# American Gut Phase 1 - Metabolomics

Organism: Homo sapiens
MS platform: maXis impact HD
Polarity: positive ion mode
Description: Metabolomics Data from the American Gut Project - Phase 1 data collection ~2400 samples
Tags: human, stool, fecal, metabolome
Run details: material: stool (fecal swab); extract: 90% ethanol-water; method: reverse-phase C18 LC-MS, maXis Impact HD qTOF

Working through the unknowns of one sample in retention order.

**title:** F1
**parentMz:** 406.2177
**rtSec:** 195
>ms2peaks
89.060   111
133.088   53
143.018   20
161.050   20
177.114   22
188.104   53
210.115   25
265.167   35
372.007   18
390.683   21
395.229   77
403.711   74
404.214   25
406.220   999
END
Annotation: By mass alone: 89.060 C4H9O2+. No formula scored well. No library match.

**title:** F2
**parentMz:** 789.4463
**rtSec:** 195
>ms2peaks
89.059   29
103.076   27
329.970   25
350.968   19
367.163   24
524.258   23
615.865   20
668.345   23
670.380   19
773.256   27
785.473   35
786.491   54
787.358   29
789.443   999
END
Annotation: Best ion formula, uncertain: C34H70NaO18+. Another ion of the same compound would help confirm this.

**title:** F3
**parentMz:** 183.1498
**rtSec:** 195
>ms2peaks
97.967   76
113.962   97
127.084   42
129.981   28
131.974   72
141.958   75
153.000   28
156.109   26
156.137   999 [C9H18NO+ loss of HCN]
157.143   162
159.969   111
161.973   43
171.062   32
183.150   347 [C10H19N2O+ (precursor)]
END
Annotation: Likely formula C10H18N2O ([M+H]+, ion C10H19N2O+). This scan alone may not settle the call.

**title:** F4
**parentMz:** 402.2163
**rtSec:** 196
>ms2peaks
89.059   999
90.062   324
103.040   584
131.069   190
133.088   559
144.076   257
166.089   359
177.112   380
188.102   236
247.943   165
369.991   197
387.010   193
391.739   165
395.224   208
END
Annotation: By mass alone: 144.076 C5H10N3O2+, 103.040 C4H7O3+, 89.059 C4H9O2+. No formula scored well. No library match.

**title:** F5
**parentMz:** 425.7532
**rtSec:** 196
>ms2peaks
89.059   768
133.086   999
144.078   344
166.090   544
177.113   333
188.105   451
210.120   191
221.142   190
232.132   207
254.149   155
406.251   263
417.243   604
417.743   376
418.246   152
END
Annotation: By mass alone: 89.059 C4H9O2+. No formula scored well. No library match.

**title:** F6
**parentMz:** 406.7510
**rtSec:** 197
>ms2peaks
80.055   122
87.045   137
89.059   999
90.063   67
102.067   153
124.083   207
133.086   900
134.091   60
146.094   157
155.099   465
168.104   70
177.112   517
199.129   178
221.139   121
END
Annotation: By mass alone: 89.059 C4H9O2+, 87.045 C4H7O2+. No formula scored well. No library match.

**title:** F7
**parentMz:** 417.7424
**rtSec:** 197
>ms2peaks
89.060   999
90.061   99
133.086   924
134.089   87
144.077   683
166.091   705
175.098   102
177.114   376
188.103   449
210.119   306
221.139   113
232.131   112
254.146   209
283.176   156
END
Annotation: By mass alone: 89.060 C4H9O2+. No formula scored well. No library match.

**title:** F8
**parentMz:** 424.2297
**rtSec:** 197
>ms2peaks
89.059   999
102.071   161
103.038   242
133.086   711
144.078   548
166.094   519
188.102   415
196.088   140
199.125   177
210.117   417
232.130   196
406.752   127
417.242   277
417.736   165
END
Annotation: By mass alone: 103.038 C4H7O3+, 89.059 C4H9O2+. No formula scored well. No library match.

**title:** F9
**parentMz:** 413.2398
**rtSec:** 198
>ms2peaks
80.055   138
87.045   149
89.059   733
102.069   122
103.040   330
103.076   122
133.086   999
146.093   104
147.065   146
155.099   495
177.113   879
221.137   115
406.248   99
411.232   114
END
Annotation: Likely magnesium adduct ion: MgC15H39N3O6S+.

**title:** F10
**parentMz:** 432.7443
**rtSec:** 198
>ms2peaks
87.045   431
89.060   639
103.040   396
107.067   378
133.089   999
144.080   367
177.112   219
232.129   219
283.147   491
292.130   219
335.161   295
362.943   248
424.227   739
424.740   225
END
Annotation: By mass alone: 144.080 C10H10N+, 89.060 C4H9O2+. No formula scored well. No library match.

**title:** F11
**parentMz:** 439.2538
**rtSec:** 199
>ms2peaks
80.055   170
87.045   87
89.060   948 [C4H9O2+]
133.086   999
144.078   186
155.099   186
166.091   321
177.112   534 [C8H17O4+]
188.106   186
199.125   91
210.116   285
221.135   218
232.131   88
439.255   88 [C20H39O10+ (precursor)]
END
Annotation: Best ion formula, uncertain: C20H39O10+. Another ion of the same compound would help confirm this.

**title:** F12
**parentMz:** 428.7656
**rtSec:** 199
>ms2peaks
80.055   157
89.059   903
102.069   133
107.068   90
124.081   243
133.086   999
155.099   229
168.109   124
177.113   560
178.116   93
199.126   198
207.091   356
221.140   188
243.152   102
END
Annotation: By mass alone: 89.059 C4H9O2+. No formula scored well. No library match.

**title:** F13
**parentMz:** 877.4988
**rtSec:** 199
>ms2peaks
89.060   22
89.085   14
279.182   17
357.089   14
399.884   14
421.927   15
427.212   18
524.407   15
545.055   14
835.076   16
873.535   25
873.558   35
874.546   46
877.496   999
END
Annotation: Best ion formula, uncertain: C38H78NaO20+. Another ion of the same compound would help confirm this.

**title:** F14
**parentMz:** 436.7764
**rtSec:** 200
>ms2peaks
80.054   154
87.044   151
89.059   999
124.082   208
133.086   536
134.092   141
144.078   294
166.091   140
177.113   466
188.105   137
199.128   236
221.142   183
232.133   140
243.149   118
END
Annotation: By mass alone: 89.059 C4H9O2+, 87.044 C4H7O2+. No formula scored well. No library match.

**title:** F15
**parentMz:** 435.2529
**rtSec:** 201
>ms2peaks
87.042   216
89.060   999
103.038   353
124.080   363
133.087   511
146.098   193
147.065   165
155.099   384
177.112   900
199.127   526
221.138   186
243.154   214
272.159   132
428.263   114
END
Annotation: By mass alone: 103.038 C4H7O3+, 89.060 C4H9O2+. No formula scored well. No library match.

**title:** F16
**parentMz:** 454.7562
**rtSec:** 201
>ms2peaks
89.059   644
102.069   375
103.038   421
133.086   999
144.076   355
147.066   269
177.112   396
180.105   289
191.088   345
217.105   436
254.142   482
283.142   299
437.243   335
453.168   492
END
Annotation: By mass alone: 103.038 C4H7O3+, 89.059 C4H9O2+. No formula scored well. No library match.

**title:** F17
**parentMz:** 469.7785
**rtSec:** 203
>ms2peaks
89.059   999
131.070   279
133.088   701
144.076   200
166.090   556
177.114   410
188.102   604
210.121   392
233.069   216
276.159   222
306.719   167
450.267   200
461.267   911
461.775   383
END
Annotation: By mass alone: 144.076 C5H10N3O2+, 131.070 C6H11O3+, 89.059 C4H9O2+. No formula scored well. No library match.

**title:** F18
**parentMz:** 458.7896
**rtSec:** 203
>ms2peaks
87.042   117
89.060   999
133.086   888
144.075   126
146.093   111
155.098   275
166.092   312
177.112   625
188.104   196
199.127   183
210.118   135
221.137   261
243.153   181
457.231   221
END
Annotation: By mass alone: 89.060 C4H9O2+. No formula scored well. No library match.

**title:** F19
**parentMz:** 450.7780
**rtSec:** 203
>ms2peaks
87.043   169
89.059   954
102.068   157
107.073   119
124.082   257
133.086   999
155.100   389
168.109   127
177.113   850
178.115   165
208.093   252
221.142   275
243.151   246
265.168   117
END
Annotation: By mass alone: 89.059 C4H9O2+, 87.043 C4H7O2+. No formula scored well. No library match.

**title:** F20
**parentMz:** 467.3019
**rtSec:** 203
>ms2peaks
89.060   999
103.039   153 [C4H7O3+]
133.086   785
144.077   125
166.090   300
173.080   115 [C8H13O4+]
188.105   349
195.093   148
221.147   137
239.121   137
254.140   137
450.275   120
461.272   471
465.248   281
END
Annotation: Best ion formula, uncertain: C26H43O7+. This scan alone may not settle the call.

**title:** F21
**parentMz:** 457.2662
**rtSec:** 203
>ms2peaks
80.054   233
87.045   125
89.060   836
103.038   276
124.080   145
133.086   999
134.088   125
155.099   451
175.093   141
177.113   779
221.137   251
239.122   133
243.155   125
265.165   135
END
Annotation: The ion is C20H41O11+. This scan alone may not settle the call.

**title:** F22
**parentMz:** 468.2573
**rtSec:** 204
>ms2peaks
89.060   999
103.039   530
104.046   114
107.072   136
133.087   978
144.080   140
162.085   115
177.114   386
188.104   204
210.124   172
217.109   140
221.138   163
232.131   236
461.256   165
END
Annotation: By mass alone: 144.080 C10H10N+, 103.039 C4H7O3+, 89.060 C4H9O2+. No formula scored well. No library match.

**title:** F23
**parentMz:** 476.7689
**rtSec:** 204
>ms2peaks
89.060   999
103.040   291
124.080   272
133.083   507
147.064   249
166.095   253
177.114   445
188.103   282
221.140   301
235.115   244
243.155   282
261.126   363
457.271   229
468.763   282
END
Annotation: By mass alone: 103.040 C4H7O3+, 89.060 C4H9O2+. No formula scored well. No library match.

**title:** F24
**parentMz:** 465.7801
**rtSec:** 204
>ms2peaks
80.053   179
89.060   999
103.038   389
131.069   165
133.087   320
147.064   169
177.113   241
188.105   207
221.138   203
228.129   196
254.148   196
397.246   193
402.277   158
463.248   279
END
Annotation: By mass alone: 103.038 C4H7O3+, 89.060 C4H9O2+. No formula scored well. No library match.

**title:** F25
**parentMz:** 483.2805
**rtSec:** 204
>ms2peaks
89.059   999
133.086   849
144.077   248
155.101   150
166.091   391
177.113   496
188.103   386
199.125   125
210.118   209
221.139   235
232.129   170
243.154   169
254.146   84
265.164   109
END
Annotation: By mass alone: 89.059 C4H9O2+. No formula scored well. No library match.

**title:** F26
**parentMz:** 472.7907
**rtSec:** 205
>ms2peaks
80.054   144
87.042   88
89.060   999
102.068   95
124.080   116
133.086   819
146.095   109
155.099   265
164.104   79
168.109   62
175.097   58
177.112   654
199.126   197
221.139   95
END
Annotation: By mass alone: 89.060 C4H9O2+. No formula scored well. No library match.

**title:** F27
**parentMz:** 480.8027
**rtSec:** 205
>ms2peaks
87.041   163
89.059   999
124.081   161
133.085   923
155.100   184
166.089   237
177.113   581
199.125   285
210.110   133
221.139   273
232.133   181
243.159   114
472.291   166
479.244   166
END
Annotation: By mass alone: 89.059 C4H9O2+. No formula scored well. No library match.

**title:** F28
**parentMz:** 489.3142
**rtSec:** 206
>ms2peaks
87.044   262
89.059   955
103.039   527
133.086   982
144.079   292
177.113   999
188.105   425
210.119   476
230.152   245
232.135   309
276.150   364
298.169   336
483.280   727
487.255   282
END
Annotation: By mass alone: 103.039 C4H7O3+, 89.059 C4H9O2+, 87.044 C4H7O2+. No formula scored well. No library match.

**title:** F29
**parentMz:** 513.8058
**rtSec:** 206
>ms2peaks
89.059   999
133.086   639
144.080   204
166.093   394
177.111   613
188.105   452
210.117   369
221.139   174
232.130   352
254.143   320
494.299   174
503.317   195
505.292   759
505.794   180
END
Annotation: By mass alone: 144.080 C10H10N+, 89.059 C4H9O2+. No formula scored well. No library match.
